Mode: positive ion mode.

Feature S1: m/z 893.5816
89.0598 100 C4H9O2+
87.0443 38 C4H7O2+
133.0860 35
57.0703 22 C4H9+
95.0856 20 C7H11+
171.1382 17 C10H19O2+
227.2006 17 C14H27O2+
73.0285 16 C3H5O2+
81.0702 14 C6H9+
131.0861 10 C10H11+
119.0860 9 C9H11+
71.0858 8 C5H11+
145.1010 8 C11H13+
109.1015 8 C8H13+
85.1015 8 C6H13+
79.0543 8 C6H7+
93.0698 8 C7H9+
91.0543 7 C7H7+
105.0702 7 C8H9+
121.1014 7 C9H13+
67.0545 7 C5H7+
55.0548 6 C4H7+
Assignment: C44H86NaO16+; most likely C44H86O16 as [M+Na]+. No structure assigned. This ion alone may not settle the call. tR 8.1 min.

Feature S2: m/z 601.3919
601.3928 100 C30H58NaO10+ (precursor)
363.1630 20 C14H28NaO9+
89.0598 13 C4H9O2+
543.3862 12 C28H56NaO8+
319.1364 5 C12H24NaO8+
133.0861 5
227.2009 5 C14H27O2+
305.1567 4 C12H26NaO7+
85.1012 2 C6H13+
57.0705 2 C4H9+
87.0442 2 C4H7O2+
544.3886 2
71.0859 2 C5H11+
73.0287 1 C3H5O2+
59.0496 1 C3H7O+
80.0548 1
Assignment: [M+Na]+ of C30H58O10; probably CCCCCCCCCCCCCCCC(=O)OCCOCCOCCOCCOCCOCCOCC(=O)O or a near isomer. tR 8.2 min.
Ranked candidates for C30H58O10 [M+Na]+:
  CCCCCCCCCCCCCCCC(=O)OCCOCCOCCOCCOCCOCCOCC(=O)O 72%
  none of these 28%

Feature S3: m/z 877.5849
89.0598 100 C4H9O2+
133.0861 52
87.0442 31 C4H7O2+
877.5845 20 C44H86NaO15+ (precursor)
57.0704 19 C4H9+
171.1380 19 C10H19O2+
73.0651 14 C4H9O+
85.1016 14 C6H13+
81.0702 13 C6H9+
91.0543 13 C7H7+
93.0698 7 C7H9+
79.0546 7 C6H7+
117.0911 7 C6H13O2+
227.2004 7 C14H27O2+
71.0859 7 C5H11+
133.1011 7
67.0548 7 C5H7+
121.1013 6 C9H13+
177.1117 6
109.1016 6 C8H13+
131.0856 6 C10H11+
95.0856 6 C7H11+
Assignment: Best ion formula, uncertain: C44H86NaO15+. This ion alone may not settle the call. tR 8.2 min.

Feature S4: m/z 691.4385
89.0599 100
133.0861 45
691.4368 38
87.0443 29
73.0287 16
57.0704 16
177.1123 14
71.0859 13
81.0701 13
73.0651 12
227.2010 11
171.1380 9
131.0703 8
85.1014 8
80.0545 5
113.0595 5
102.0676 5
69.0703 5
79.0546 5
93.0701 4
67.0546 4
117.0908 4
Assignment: Fragments with one fitting formula: 171.1380 C10H19O2+, 131.0703 C6H11O3+, 89.0599 C4H9O2+, 87.0443 C4H7O2+, 85.1014 C6H13+, 81.0701 C6H9+, 73.0651 C4H9O+, 73.0287 C3H5O2+, 71.0859 C5H11+, 57.0704 C4H9+. Possible markers: 89.0599 (polyethylene glycol unit). Tentative formulas, best first: C39H63O10+ 0.14. tR 8.2 min.

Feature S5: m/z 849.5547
89.0599 100 C4H9O2+
849.5528 48 C42H82NaO15+ (precursor)
87.0443 47 C4H7O2+
133.0861 44
67.0546 24 C5H7+
59.0495 21 C3H7O+
81.0701 20 C6H9+
57.0703 19 C4H9+
171.1381 18 C10H19O2+
73.0651 16 C4H9O+
91.0544 16 C7H7+
109.1012 15 C8H13+
73.0287 15 C3H5O2+
177.1121 14
131.0856 9 C10H11+
227.2010 9 C14H27O2+
117.0912 9 C6H13O2+
71.0859 9 C5H11+
199.1698 8 C12H23O2+
95.0855 8 C7H11+
85.1014 8 C6H13+
107.0861 8 C8H11+
Assignment: Tentatively CCCCCCCCCC(=O)OCCOCCOCCOCCOCCOCCOCCOCCOCCOCCOCCOCCOC(=O)CCCCCCC or a related isomer (C42H82O15, [M+Na]+). This ion alone may not settle the call. tR 8.2 min.

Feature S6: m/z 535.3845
283.2631 100 C18H35O2+
89.0598 14 C4H9O2+
284.2663 8
133.0864 5
87.0442 4 C4H7O2+
57.0704 4 C4H9+
Assignment: Tentatively CCCCCCCCCCCCCCCC(=O)OCCOCCOCCOCCOCCOCC(=O)O or a related isomer (C28H54O9, [M+H]+). tR 8.2 min.
Ranked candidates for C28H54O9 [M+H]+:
  CCCCCCCCCCCCCCCC(=O)OCCOCCOCCOCCOCCOCC(=O)O 60%
  none of these 40%

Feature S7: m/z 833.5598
89.0598 100 C4H9O2+
833.5629 54 C42H82NaO14+ (precursor)
133.0861 48
87.0442 41 C4H7O2+
171.1384 21 C10H19O2+
71.0858 18 C5H11+
57.0704 16 C4H9+
81.0701 14 C6H9+
67.0546 12 C5H7+
177.1125 12
95.0859 12 C7H11+
117.0911 12 C6H13O2+
73.0651 11 C4H9O+
131.0855 11 C10H11+
91.0543 11 C7H7+
73.0286 11 C3H5O2+
85.1013 10 C6H13+
227.2009 10 C14H27O2+
199.1686 10 C12H23O2+
107.0855 9 C8H11+
93.0698 6 C7H9+
147.1170 5 C11H15+
Assignment: Tentatively CCCCCCCCC=CCCCCCCCC(=O)OCCOCCOCCOCCOCCOCCOCCOCCOCCOCCOCCOCCO or a related isomer (C42H82O14, [M+Na]+). This ion alone may not settle the call. tR 8.2 min.

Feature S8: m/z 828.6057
309.2786 100 C20H37O2+
89.0598 57 C4H9O2+
143.1069 45 C8H15O2+
227.2009 44 C14H27O2+
133.0860 26
87.0442 12 C4H7O2+
310.2825 10
228.2044 10
95.0856 8 C7H11+
171.1380 8 C10H19O2+
81.0703 8 C6H9+
71.0859 6 C5H11+
177.1128 6
57.0704 6 C4H9+
69.0704 6 C5H9+
73.0288 6 C3H5O2+
199.1693 5 C12H23O2+
83.0857 4 C6H11+
144.1102 4
67.0548 4 C5H7+
Assignment: Tentatively CCCCCCCCC=CCCCCCCCC(=O)OCCOCCOCCOCCOCCOCCOCCOCCOCCOCCOCCOCCO or a related isomer (C42H82O14, [M+NH4]+). This scan alone may not settle the call. tR 8.2 min.
Ranked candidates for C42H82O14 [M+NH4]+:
  CCCCCCCCC=CCCCCCCCC(=O)OCCOCCOCCOCCOCCOCCOCCOCCOCCOCCOCCOCCO 60%
  none of these 40%

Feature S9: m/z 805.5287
805.5295 100 C40H78NaO14+ (precursor)
89.0598 43 C4H9O2+
171.1382 20 C10H19O2+
133.0860 19
87.0443 16 C4H7O2+
57.0703 14 C4H9+
227.2019 10
71.0857 5 C5H11+
95.0858 5 C7H11+
633.3843 4 C30H58NaO12+
73.0289 4 C3H5O2+
85.1016 4 C6H13+
91.0544 4 C7H7+
67.0546 4 C5H7+
73.0649 4 C4H9O+
131.0856 3 C10H11+
93.0700 3 C7H9+
157.1022 3 C12H13+
615.1301 3
147.1171 3 C11H15+
315.3197 3
311.1958 3
Assignment: Tentatively CCCCCCCCCCCC(=O)OCCOCCOCCOCCOCCOCCOCCOCCOCCOCCOCCOC(=O)CCCCC or a related isomer (C40H78O14, [M+Na]+). This ion alone may not settle the call. tR 8.2 min.

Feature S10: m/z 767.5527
309.2787 100 C20H37O2+
89.0599 75 C4H9O2+
133.0861 36
171.1382 26 C10H19O2+
87.0443 21 C4H7O2+
57.0704 12 C4H9+
310.2831 10
177.1127 10
95.0856 9 C7H11+
81.0701 8 C6H9+
69.0703 8 C5H9+
71.0858 8 C5H11+
227.2007 8 C14H27O2+
67.0546 7 C5H7+
83.0856 7 C6H11+
109.1013 6 C8H13+
97.1014 6 C7H13+
73.0286 6 C3H5O2+
85.1014 6 C6H13+
55.0548 5 C4H7+
121.1011 5 C9H13+
241.1806 5 C14H25O3+
Assignment: Best ion formula, uncertain: C40H79O13+. tR 8.2 min.
Ranked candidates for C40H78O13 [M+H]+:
  CCCCCCCCC=CCCCCCCCC(=O)OCCOCCOCCOCCOCCOCCOCCOCCOCCOCCOCCO (in silico) 14%
  none of these 86%

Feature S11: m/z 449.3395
98.9843 100
183.1746 18 C12H23O+
109.1013 14 C8H13+
95.0856 13 C7H11+
165.1640 9 C12H21+
85.0650 8 C5H9O+
57.0704 7 C4H9+
71.0496 6 C4H7O+
281.1516 6 C17H22NaO2+
99.0806 5 C6H11O+
71.0859 4 C5H11+
81.0701 4 C6H9+
83.0857 4 C6H11+
Assignment: Best ion formula, uncertain: C29H46NaO2+. This ion alone may not settle the call. tR 8.3 min.

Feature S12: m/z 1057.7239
89.0599 100 C4H9O2+
87.0442 43 C4H7O2+
133.0863 29
227.2010 26 C14H27O2+
171.1378 13 C10H19O2+
79.0546 11 C6H7+
91.0546 11 C7H7+
71.0493 10 C4H7O+
81.0701 10 C6H9+
73.0287 9 C3H5O2+
67.0545 9 C5H7+
131.0856 9 C10H11+
95.0860 9 C7H11+
135.1177 8 C10H15+
71.0862 8 C5H11+
145.1009 8 C11H13+
119.0851 8 C9H11+
143.0856 8 C11H11+
976.0680 7
113.0599 7 C6H9O2+
57.0703 7 C4H9+
149.1328 7 C11H17+
Assignment: Tentatively CCCCCCCCCCCCCCCCOCCOCCOCCOCCOCCOCCOCCOCCOCCOCCOCCOCCOCCOCCOCCOCCOCCOCCO or a related isomer (C52H106O19, [M+Na]+). Class: Organooxygen compounds. This ion alone may not settle the call. tR 8.3 min.

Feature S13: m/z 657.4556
657.4561 100 C34H66NaO10+ (precursor)
171.1382 47 C10H19O2+
89.0598 35
133.0862 16
57.0704 14 C4H9+
87.0442 10 C4H7O2+
172.1418 7
227.2007 5 C14H27O2+
71.0859 5 C5H11+
85.1015 5 C6H13+
177.1131 3
199.1697 3 C12H23O2+
375.2001 3 C16H32NaO8+
117.0912 3 C6H13O2+
59.0496 3 C3H7O+
90.0633 2
102.0677 2
81.0702 2 C6H9+
83.0858 2 C6H11+
109.1014 2 C8H13+
95.0855 2 C7H11+
69.0702 2 C5H9+
Assignment: C34H66NaO10+; most likely C34H66O10 as [M+Na]+. No structure assigned. Class: Fatty Acyls. This ion alone may not settle the call. tR 8.3 min.

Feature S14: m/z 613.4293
613.4296 100 C32H62NaO9+ (precursor)
89.0598 17
133.0860 7
199.1693 4 C12H23O2+
57.0705 4 C4H9+
71.0858 3 C5H11+
87.0443 3 C4H7O2+
227.2004 3 C14H27O2+
171.1382 3 C10H19O2+
85.1015 3 C6H13+
73.0287 3 C3H5O2+
331.1727 2 C14H28NaO7+
177.1125 2
73.0650 2 C4H9O+
95.0856 1 C7H11+
81.0699 1 C6H9+
97.1011 1 C7H13+
69.0702 1 C5H9+
447.3485 1
93.0696 1 C7H9+
80.0548 1
79.0543 1 C6H7+
Assignment: Best ion formula, uncertain: C32H62NaO9+. This ion alone may not settle the call. tR 8.4 min.

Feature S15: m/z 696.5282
309.2787 100 C20H37O2+
89.0598 39 C4H9O2+
227.2009 21 C14H27O2+
133.0861 19
143.1068 19 C8H15O2+
171.1382 12 C10H19O2+
310.2821 9
95.0856 7 C7H11+
87.0443 7 C4H7O2+
69.0703 6 C5H9+
57.0704 6 C4H9+
83.0857 5 C6H11+
97.1012 5 C7H13+
81.0702 5 C6H9+
71.0859 5 C5H11+
228.2046 5
199.1695 4 C12H23O2+
Assignment: Tentatively CCCCCCCCC=CCCCCCCCC(=O)OCCOCCOCCOCCOCCOCCOCCOCCOCCO or a related isomer (C36H70O11, [M+NH4]+). Class: Fatty Acyls. tR 8.4 min.
Ranked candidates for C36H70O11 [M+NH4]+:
  CCCCCCCCC=CCCCCCCCC(=O)OCCOCCOCCOCCOCCOCCOCCOCCOCCO 62%
  none of these 38%

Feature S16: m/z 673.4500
673.4506 100 C34H66NaO11+ (precursor)
199.1694 24 C12H23O2+
89.0598 14 C4H9O2+
57.0704 7 C4H9+
171.1380 6 C10H19O2+
71.0858 5 C5H11+
133.0859 4
87.0441 4 C4H7O2+
200.1724 3
85.1014 3 C6H13+
73.0651 3 C4H9O+
95.0857 2 C7H11+
177.1122 2
69.0702 2 C5H9+
529.3331 2 C26H50NaO9+
81.0701 2 C6H9+
97.1016 2 C7H13+
73.0286 1 C3H5O2+
333.1895 1 C14H30NaO7+
227.2015 1 C14H27O2+
501.3017 1
Assignment: Best ion formula, uncertain: C34H66NaO11+. This ion alone may not settle the call. tR 8.4 min.

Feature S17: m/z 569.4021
569.4031 100 C30H58NaO8+ (precursor)
89.0598 25
133.0862 11
57.0704 7 C4H9+
71.0861 6 C5H11+
85.1013 5 C6H13+
73.0287 5 C3H5O2+
199.1691 4 C12H23O2+
98.9843 4
87.0440 3 C4H7O2+
227.2012 3 C14H27O2+
177.1126 3
69.0702 3 C5H9+
73.0650 3 C4H9O+
81.0699 2 C6H9+
97.1013 2 C7H13+
171.1380 2 C10H19O2+
447.3470 2 C28H47O4+
83.0856 2 C6H11+
55.0547 1 C4H7+
109.1011 1 C8H13+
287.1455 1
Assignment: C30H58NaO8+; most likely C30H58O8 as [M+Na]+. No structure assigned. This ion alone may not settle the call. tR 8.4 min.

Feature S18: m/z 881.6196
89.0598 100 C4H9O2+
87.0442 50 C4H7O2+
133.0862 41
227.2007 31 C14H27O2+
95.0857 28 C7H11+
73.0288 20 C3H5O2+
67.0545 18 C5H7+
71.0858 16 C5H11+
177.1122 16
133.1014 16
91.0545 15 C7H7+
57.0703 15 C4H9+
81.0701 14 C6H9+
121.1014 8 C9H13+
105.0700 8 C8H9+
131.0856 8 C10H11+
171.1381 8 C10H19O2+
169.1009 7 C13H13+
79.0546 7 C6H7+
55.0548 7 C4H7+
145.1012 6 C11H13+
107.0857 6 C8H11+
Assignment: C44H90NaO15+; most likely C44H90O15 as [M+Na]+. No structure assigned. This ion alone may not settle the call. tR 8.4 min.

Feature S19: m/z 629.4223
629.4241 100 C32H62NaO10+ (precursor)
171.1381 27 C10H19O2+
89.0598 14 C4H9O2+
199.1694 11 C12H23O2+
57.0704 7 C4H9+
133.0860 6
71.0858 5 C5H11+
87.0442 4 C4H7O2+
85.1013 4 C6H13+
172.1411 2
177.1127 2
200.1723 2
73.0287 2 C3H5O2+
73.0651 1 C4H9O+
117.0913 1 C6H13O2+
485.3080 1 C24H46NaO8+
227.2012 1 C14H27O2+
Assignment: C32H62NaO10+; most likely C32H62O10 as [M+Na]+. No structure assigned. This ion alone may not settle the call. tR 8.4 min.

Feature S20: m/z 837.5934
89.0598 100 C4H9O2+
133.0860 47
87.0441 46 C4H7O2+
227.2007 22 C14H27O2+
73.0288 19 C3H5O2+
93.0702 16 C7H9+
57.0704 16 C4H9+
71.0859 15 C5H11+
95.0857 15 C7H11+
91.0543 14 C7H7+
73.0651 14 C4H9O+
67.0547 14 C5H7+
81.0702 14 C6H9+
119.0855 13 C9H11+
171.1381 13 C10H19O2+
79.0544 12 C6H7+
177.1124 8
85.1012 7 C6H13+
55.0548 7 C4H7+
107.0856 7 C8H11+
105.0699 7 C8H9+
121.1014 7 C9H13+
Assignment: C42H86NaO14+; most likely C42H86O14 as [M+Na]+. No structure assigned. Class: Organooxygen compounds. This ion alone may not settle the call. tR 8.5 min.

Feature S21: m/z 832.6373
89.0599 100 C4H9O2+
133.0861 45
87.0443 30 C4H7O2+
57.0704 22 C4H9+
71.0859 20 C5H11+
117.0909 14 C6H13O2+
177.1125 14
85.1014 13 C6H13+
59.0497 11 C3H7O+
73.0287 11 C3H5O2+
73.0651 11 C4H9O+
83.0857 8 C6H11+
283.2628 8 C18H35O2+
95.0856 7 C7H11+
227.2009 7 C14H27O2+
171.1380 7 C10H19O2+
69.0703 7 C5H9+
93.0699 7 C7H9+
81.0701 7 C6H9+
67.0545 7 C5H7+
447.3483 6 C28H47O4+
105.0700 6 C8H9+
Assignment: Tentatively CCCCCCCCCCCCCCCCOCCOCCOCCOCCOCCOCCOCCOCCOCCOCCOCCOCCOCCO or a related isomer (C42H86O14, [M+NH4]+). Class: Organooxygen compounds. tR 8.5 min.
Ranked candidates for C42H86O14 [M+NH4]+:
  CCCCCCCCCCCCCCCCOCCOCCOCCOCCOCCOCCOCCOCCOCCOCCOCCOCCOCCO 53%
  none of these 47%

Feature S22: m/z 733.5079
89.0599 100 C4H9O2+
733.5101 73 C37H74NaO12+ (precursor)
133.0861 51
87.0443 35 C4H7O2+
227.2012 19 C14H27O2+
81.0702 19 C6H9+
85.1013 17 C6H13+
57.0704 17 C4H9+
199.1700 16 C12H23O2+
177.1122 14
95.0858 14 C7H11+
73.0288 13 C3H5O2+
93.0700 12 C7H9+
67.0546 12 C5H7+
71.0859 11 C5H11+
143.1068 11 C8H15O2+
171.1376 11 C10H19O2+
73.0651 6 C4H9O+
69.0701 6 C5H9+
463.2510 6 C20H40NaO10+
447.3466 6
55.0547 6 C4H7+
Assignment: C37H74NaO12+; most likely C37H74O12 as [M+Na]+. No structure assigned. This ion alone may not settle the call. tR 8.5 min.

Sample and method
Species: Homo sapiens
Instrument: Q Exactive
Sample: extract: 50% methanol; method: C18 RP-UHPLC Q Exactive positive; swab type: S1; material: feces
Data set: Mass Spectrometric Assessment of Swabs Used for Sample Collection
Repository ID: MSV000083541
